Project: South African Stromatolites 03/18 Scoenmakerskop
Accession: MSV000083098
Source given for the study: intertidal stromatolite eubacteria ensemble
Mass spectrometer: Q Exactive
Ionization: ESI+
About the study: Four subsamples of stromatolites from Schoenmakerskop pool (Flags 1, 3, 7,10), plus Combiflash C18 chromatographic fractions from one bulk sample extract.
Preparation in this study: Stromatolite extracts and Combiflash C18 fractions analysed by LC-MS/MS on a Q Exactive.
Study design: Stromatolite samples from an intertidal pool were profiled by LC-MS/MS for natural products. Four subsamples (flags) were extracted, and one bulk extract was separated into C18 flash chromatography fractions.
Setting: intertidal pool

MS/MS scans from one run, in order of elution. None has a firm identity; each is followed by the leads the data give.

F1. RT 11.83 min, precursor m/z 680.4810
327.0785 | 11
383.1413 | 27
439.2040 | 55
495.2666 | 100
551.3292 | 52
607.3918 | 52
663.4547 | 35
Likely Tris(2,4-di-tert-butylphenyl)phosphate, CC(C)(C)c1ccc(OP(=O)(Oc2ccc(C(C)(C)C)cc2C(C)(C)C)Oc2ccc(C(C)(C)C)cc2C(C)(C)C)c(C(C)(C)C)c1 (C42H63O4P, [M+NH4]+). Likely class: Organic phosphoric acids and derivatives.
Fragment ions: 663.4547: C42H64O4P+ (NH3 lost) | 607.3918: C38H56O4P+ (C4H11N lost) | 551.3292: C34H48O4P+ | 495.2666: C30H40O4P+ | 439.2040: C26H32O4P+ | 383.1413: C22H24O4P+ | 327.0785: C18H16O4P+
Candidates for C42H63O4P [M+NH4]+, with the chance of each: Tris(2,4-di-tert-butylphenyl)phosphate, CC(C)(C)c1ccc(OP(=O)(Oc2ccc(C(C)(C)C)cc2C(C)(C)C)Oc2ccc(C(C)(C)C)cc2C(C)(C)C)c(C(C)(C)C)c1 0.84 | not listed 0.16

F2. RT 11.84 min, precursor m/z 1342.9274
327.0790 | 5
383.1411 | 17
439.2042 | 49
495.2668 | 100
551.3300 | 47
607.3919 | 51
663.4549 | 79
Ion formula probably C84H130NO8P2+. This ion alone may not settle the call. Much of the strong signal is not assigned to this ion.

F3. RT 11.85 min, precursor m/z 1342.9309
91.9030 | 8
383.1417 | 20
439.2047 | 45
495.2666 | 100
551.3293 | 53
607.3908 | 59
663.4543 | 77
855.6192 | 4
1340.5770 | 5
Ion formula probably C84H130NO8P2+. This ion alone may not settle the call. Much of the strong signal is not assigned to this ion.

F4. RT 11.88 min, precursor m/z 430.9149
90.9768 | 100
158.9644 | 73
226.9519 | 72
Likely salt cluster ion: C6H6O12Na7+.

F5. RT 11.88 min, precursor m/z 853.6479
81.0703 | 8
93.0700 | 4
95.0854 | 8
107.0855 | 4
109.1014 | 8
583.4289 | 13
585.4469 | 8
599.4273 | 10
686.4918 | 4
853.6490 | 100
By mass alone: 109.1014 C8H13+, 107.0855 C8H11+, 95.0854 C7H11+, 93.0700 C7H9+, 81.0703 C6H9+.

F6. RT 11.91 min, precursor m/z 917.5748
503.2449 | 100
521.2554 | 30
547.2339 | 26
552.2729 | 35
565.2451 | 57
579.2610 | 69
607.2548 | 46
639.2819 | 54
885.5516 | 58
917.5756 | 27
Ion formula probably C56H77N4O7+.
Fragment ions: 917.5756: precursor | 885.5516: C55H73N4O6+ (CH4O lost) | 639.2819: C36H39N4O7+ | 607.2548: C35H35N4O6+ | 579.2610: C34H35N4O5+ | 565.2451: C33H33N4O5+ | 552.2729: C30H38N3O7+ | 547.2339: C33H31N4O4+
Candidates for C56H76N4O7 [M+H]+, with the chance of each: C=Cc1c(C)c2cc3nc(c4c5nc(cc6[nH]c(cc1[nH]2)c(C)c6CC)C(C)=C5C(=O)OC4(OC)C(=O)OC)C(CCC(=O)OCC=C(C)CCCC(C)CCCC(C)CCCC(C)C)C3C 0.27 | C=Cc1c2[nH]c(c1C)C=C1N=C(C(=C(O)C(=O)OC)C3=NC(=CC4=NC(=C2)C(C)=C4CC)C(C)=C3C(=O)OC)C(CCC(=O)OCC=C(C)CCCC(C)CCCC(C)CCCC(C)C)C1C 0.04 | not listed 0.69

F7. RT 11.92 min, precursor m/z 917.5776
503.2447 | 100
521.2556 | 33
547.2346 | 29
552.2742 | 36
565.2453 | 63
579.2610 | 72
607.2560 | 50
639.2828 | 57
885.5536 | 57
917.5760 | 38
Ion formula probably C56H77N4O7+.
Fragment ions: 917.5760: precursor | 885.5536: C55H73N4O6+ (CH4O lost) | 639.2828: C36H39N4O7+ | 607.2560: C35H35N4O6+ | 579.2610: C34H35N4O5+ | 565.2453: C33H33N4O5+ | 552.2742: C35H38NO5+ | 547.2346: C33H31N4O4+
Candidates for C56H76N4O7 [M+H]+, with the chance of each: C=Cc1c(C)c2cc3nc(c4c5nc(cc6[nH]c(cc1[nH]2)c(C)c6CC)C(C)=C5C(=O)OC4(OC)C(=O)OC)C(CCC(=O)OCC=C(C)CCCC(C)CCCC(C)CCCC(C)C)C3C 0.27 | C=Cc1c2[nH]c(c1C)C=C1N=C(C(=C(O)C(=O)OC)C3=NC(=CC4=NC(=C2)C(C)=C4CC)C(C)=C3C(=O)OC)C(CCC(=O)OCC=C(C)CCCC(C)CCCC(C)CCCC(C)C)C1C 0.04 | not listed 0.69

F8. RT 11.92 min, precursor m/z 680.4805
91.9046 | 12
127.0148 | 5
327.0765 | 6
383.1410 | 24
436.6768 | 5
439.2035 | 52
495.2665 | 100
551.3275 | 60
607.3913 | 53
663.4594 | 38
Likely Tris(2,4-di-tert-butylphenyl)phosphate, CC(C)(C)c1ccc(OP(=O)(Oc2ccc(C(C)(C)C)cc2C(C)(C)C)Oc2ccc(C(C)(C)C)cc2C(C)(C)C)c(C(C)(C)C)c1 (C42H63O4P, [M+NH4]+). Likely class: Organic phosphoric acids and derivatives.
Fragment ions: 607.3913: C38H56O4P+ (C4H11N lost) | 551.3275: C34H48O4P+ | 495.2665: C30H40O4P+ | 439.2035: C26H32O4P+ | 383.1410: C22H24O4P+ | 127.0148: C2H8O4P+
Candidates for C42H63O4P [M+NH4]+, with the chance of each: Tris(2,4-di-tert-butylphenyl)phosphate, CC(C)(C)c1ccc(OP(=O)(Oc2ccc(C(C)(C)C)cc2C(C)(C)C)Oc2ccc(C(C)(C)C)cc2C(C)(C)C)c(C(C)(C)C)c1 0.83 | not listed 0.17

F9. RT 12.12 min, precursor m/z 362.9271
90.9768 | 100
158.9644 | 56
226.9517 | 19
Likely inorganic or metal-containing ion.

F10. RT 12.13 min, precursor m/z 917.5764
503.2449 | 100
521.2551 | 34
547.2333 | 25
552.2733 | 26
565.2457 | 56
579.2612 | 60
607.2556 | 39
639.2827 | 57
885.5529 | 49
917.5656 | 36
Ion formula probably C56H77N4O7+.
Fragment ions: 885.5529: C55H73N4O6+ (CH4O lost) | 639.2827: C36H39N4O7+ | 607.2556: C35H35N4O6+ | 579.2612: C34H35N4O5+ | 565.2457: C33H33N4O5+ | 547.2333: C33H31N4O4+
Candidates for C56H76N4O7 [M+H]+, with the chance of each: C=Cc1c(C)c2cc3nc(c4c5nc(cc6[nH]c(cc1[nH]2)c(C)c6CC)C(C)=C5C(=O)OC4(OC)C(=O)OC)C(CCC(=O)OCC=C(C)CCCC(C)CCCC(C)CCCC(C)C)C3C 0.27 | C=Cc1c2[nH]c(c1C)C=C1N=C(C(=C(O)C(=O)OC)C3=NC(=CC4=NC(=C2)C(C)=C4CC)C(C)=C3C(=O)OC)C(CCC(=O)OCC=C(C)CCCC(C)CCCC(C)CCCC(C)C)C1C 0.04 | not listed 0.69

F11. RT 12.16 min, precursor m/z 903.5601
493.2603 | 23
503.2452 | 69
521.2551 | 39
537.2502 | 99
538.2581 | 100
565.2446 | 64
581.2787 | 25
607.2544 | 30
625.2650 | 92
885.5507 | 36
C55H75N4O7+; most likely C55H74N4O7 as [M+H]+. No structure assigned.
Fragment ions: 885.5507: C55H73N4O6+ (H2O lost) | 625.2650: C35H37N4O7+ | 607.2544: C35H35N4O6+ | 565.2446: C33H33N4O5+ | 537.2502: C32H33N4O4+
Candidates for C55H74N4O7 [M+H]+, with the chance of each: C=Cc1c(C)c2cc3nc(c4c5nc(cc6[nH]c(cc1[nH]2)c(C)c6CC)C(C)=C5C(=O)OC4(O)C(=O)OC)C(CCC(=O)OCC=C(C)CCCC(C)CCCC(C)CCCC(C)C)C3C 0.42 | not listed 0.58

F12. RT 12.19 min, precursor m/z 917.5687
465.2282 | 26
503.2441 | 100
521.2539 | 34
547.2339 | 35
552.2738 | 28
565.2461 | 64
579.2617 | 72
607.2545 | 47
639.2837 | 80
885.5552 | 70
No annotation.

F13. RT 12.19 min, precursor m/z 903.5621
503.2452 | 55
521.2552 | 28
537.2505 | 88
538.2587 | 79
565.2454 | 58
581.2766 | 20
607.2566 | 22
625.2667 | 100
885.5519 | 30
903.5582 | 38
C55H75N4O7+; most likely C55H74N4O7 as [M+H]+. No structure assigned. Likely class: Tetrapyrroles and derivatives.
Fragment ions: 903.5582: precursor | 885.5519: C55H73N4O6+ (H2O lost) | 625.2667: C35H37N4O7+ | 607.2566: C35H35N4O6+ | 581.2766: C34H37N4O5+ | 565.2454: C33H33N4O5+ | 538.2587: C34H36NO5+ | 537.2505: C32H33N4O4+
Candidates for C55H74N4O7 [M+H]+, with the chance of each: C=Cc1c(C)c2cc3nc(c4c5nc(cc6[nH]c(cc1[nH]2)c(C)c6CC)C(C)=C5C(=O)OC4(O)C(=O)OC)C(CCC(=O)OCC=C(C)CCCC(C)CCCC(C)CCCC(C)C)C3C 0.42 | not listed 0.58

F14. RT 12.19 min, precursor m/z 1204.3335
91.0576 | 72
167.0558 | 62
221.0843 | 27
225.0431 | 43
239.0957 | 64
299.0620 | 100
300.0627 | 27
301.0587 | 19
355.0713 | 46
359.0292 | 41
Likely siloxane background ion.

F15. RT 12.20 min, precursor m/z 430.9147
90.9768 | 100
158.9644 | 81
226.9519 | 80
Likely salt cluster ion: C6H6O12Na7+.

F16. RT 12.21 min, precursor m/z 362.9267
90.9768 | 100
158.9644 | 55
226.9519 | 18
Likely inorganic or metal-containing ion.

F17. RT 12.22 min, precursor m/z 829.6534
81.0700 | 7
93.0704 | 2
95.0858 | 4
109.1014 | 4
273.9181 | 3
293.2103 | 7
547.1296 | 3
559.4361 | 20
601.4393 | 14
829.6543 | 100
By mass alone: 109.1014 C8H13+, 95.0858 C7H11+, 93.0704 C7H9+, 81.0700 C6H9+.

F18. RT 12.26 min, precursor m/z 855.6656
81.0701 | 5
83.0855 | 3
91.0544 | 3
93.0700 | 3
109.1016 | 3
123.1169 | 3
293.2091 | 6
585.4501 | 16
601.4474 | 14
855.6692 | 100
By mass alone: 123.1169 C9H15+, 109.1016 C8H13+, 93.0700 C7H9+, 91.0544 C7H7+, 83.0855 C6H11+, 81.0701 C6H9+.

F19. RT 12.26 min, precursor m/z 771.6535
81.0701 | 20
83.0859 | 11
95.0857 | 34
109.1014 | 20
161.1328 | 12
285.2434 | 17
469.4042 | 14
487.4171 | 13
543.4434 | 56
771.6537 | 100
Ion formula probably C49H87O6+.
Fragment ions: 771.6537: precursor | 543.4434: C35H59O4+ | 487.4171: C32H55O3+ | 469.4042: C32H53O2+ | 285.2434: C17H33O3+ | 161.1328: C12H17+ | 109.1014: C8H13+ | 95.0857: C7H11+ | 83.0859: C6H11+ | 81.0701: C6H9+

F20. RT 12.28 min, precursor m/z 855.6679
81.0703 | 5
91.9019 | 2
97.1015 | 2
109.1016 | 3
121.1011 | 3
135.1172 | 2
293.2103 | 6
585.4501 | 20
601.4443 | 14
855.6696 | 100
Ion formula probably C51H92NaO8+.
Fragment ions: 855.6696: precursor | 601.4443: C35H62NaO6+ | 135.1172: C10H15+ | 121.1011: C9H13+ | 109.1016: C8H13+ | 97.1015: C7H13+ | 81.0703: C6H9+

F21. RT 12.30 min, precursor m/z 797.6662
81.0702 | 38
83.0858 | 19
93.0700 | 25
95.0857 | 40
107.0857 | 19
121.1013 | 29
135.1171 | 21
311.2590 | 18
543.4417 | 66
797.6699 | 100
Ion formula probably C51H89O6+.
Fragment ions: 797.6699: precursor | 543.4417: C35H59O4+ | 311.2590: C19H35O3+ | 135.1171: C10H15+ | 121.1013: C9H13+ | 107.0857: C8H11+ | 95.0857: C7H11+ | 93.0700: C7H9+ | 83.0858: C6H11+ | 81.0702: C6H9+

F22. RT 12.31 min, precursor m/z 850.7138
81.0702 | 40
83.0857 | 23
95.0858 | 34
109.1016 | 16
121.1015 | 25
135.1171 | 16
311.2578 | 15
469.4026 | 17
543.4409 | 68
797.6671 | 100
Ion formula probably C51H96NO8+.
Fragment ions: 797.6671: C51H89O6+ (2 H2O + NH3 lost) | 311.2578: C19H35O3+ | 135.1171: C10H15+ | 121.1015: C9H13+ | 109.1016: C8H13+ | 95.0858: C7H11+ | 83.0857: C6H11+ | 81.0702: C6H9+

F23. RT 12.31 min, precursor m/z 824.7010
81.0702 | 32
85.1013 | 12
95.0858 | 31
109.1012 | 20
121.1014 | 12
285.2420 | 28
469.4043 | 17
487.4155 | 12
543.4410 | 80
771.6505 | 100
By mass alone: 121.1014 C9H13+, 109.1012 C8H13+, 95.0858 C7H11+, 85.1013 C6H13+, 81.0702 C6H9+.

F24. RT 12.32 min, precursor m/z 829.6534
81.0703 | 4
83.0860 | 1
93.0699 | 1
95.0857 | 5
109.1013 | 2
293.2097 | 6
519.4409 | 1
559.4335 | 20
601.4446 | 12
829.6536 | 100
By mass alone: 109.1013 C8H13+, 95.0857 C7H11+, 93.0699 C7H9+, 83.0860 C6H11+, 81.0703 C6H9+.

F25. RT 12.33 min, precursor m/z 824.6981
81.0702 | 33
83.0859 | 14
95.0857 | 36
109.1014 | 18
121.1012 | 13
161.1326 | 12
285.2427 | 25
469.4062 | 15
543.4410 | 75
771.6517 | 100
By mass alone: 161.1326 C12H17+, 121.1012 C9H13+, 109.1014 C8H13+, 95.0857 C7H11+, 83.0859 C6H11+, 81.0702 C6H9+.

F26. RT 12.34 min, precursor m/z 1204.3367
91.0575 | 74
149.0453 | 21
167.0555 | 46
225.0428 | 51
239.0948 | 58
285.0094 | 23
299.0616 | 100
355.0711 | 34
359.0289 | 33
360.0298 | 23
Likely siloxane background ion.

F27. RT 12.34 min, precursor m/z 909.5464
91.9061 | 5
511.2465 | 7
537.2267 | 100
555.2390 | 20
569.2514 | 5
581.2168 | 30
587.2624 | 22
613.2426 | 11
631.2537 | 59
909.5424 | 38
C55H74N4NaO6+; most likely C55H74N4O6 as [M+Na]+. No structure assigned.
Fragment ions: 909.5424: precursor | 613.2426: C35H34N4NaO5+ | 587.2624: C34H36N4NaO4+ | 581.2168: C34H30N4NaO4+ | 569.2514: C34H34N4NaO3+

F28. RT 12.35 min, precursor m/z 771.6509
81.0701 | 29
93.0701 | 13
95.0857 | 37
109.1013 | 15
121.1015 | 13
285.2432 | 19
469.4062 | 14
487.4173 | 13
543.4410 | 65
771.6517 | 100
Ion formula probably C49H87O6+.
Fragment ions: 771.6517: precursor | 543.4410: C35H59O4+ | 469.4062: C32H53O2+ | 285.2432: C17H33O3+ | 121.1015: C9H13+ | 109.1013: C8H13+ | 95.0857: C7H11+ | 93.0701: C7H9+ | 81.0701: C6H9+

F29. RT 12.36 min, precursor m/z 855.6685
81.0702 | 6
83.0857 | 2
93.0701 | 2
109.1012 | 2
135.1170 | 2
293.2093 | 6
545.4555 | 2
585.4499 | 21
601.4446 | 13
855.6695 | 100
By mass alone: 135.1170 C10H15+, 109.1012 C8H13+, 93.0701 C7H9+, 83.0857 C6H11+, 81.0702 C6H9+.

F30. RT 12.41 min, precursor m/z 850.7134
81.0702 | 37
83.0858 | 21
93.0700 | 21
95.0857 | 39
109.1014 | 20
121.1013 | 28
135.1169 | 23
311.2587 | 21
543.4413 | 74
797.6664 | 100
Ion formula probably C51H96NO8+.
Fragment ions: 797.6664: C51H89O6+ (2 H2O + NH3 lost) | 311.2587: C19H35O3+ | 135.1169: C10H15+ | 121.1013: C9H13+ | 109.1014: C8H13+ | 95.0857: C7H11+ | 93.0700: C7H9+ | 83.0858: C6H11+ | 81.0702: C6H9+

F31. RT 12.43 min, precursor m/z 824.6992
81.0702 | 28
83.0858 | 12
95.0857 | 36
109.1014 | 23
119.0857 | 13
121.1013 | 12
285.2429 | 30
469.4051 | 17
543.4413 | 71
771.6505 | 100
By mass alone: 121.1013 C9H13+, 119.0857 C9H11+, 109.1014 C8H13+, 95.0857 C7H11+, 83.0858 C6H11+, 81.0702 C6H9+.

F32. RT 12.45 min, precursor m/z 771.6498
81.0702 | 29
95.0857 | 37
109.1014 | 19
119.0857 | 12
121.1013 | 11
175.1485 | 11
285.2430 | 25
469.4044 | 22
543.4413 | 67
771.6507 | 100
Ion formula probably C49H87O6+.
Fragment ions: 771.6507: precursor | 543.4413: C35H59O4+ | 469.4044: C32H53O2+ | 285.2430: C17H33O3+ | 175.1485: C13H19+ | 121.1013: C9H13+ | 119.0857: C9H11+ | 109.1014: C8H13+ | 95.0857: C7H11+ | 81.0702: C6H9+

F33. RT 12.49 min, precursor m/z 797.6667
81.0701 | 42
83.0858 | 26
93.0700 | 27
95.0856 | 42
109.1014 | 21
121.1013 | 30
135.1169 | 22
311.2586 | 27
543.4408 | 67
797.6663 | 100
Ion formula probably C51H89O6+.
Fragment ions: 797.6663: precursor | 543.4408: C35H59O4+ | 311.2586: C19H35O3+ | 135.1169: C10H15+ | 121.1013: C9H13+ | 109.1014: C8H13+ | 95.0856: C7H11+ | 93.0700: C7H9+ | 83.0858: C6H11+ | 81.0701: C6H9+

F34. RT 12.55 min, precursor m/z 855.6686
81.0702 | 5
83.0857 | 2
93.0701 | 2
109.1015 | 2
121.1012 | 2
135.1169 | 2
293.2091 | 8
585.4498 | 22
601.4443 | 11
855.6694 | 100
By mass alone: 135.1169 C10H15+, 121.1012 C9H13+, 109.1015 C8H13+, 93.0701 C7H9+, 83.0857 C6H11+, 81.0702 C6H9+.
